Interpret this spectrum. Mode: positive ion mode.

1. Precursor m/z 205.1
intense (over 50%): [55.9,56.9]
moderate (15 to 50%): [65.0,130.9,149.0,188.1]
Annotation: Likely inorganic or metal-containing ion. A better scan would help confirm this. The spectrum may be mixed. Retention time: 4.3 min.

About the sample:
Instrument: ABI Sciex 5600 TripleTOF
Preparation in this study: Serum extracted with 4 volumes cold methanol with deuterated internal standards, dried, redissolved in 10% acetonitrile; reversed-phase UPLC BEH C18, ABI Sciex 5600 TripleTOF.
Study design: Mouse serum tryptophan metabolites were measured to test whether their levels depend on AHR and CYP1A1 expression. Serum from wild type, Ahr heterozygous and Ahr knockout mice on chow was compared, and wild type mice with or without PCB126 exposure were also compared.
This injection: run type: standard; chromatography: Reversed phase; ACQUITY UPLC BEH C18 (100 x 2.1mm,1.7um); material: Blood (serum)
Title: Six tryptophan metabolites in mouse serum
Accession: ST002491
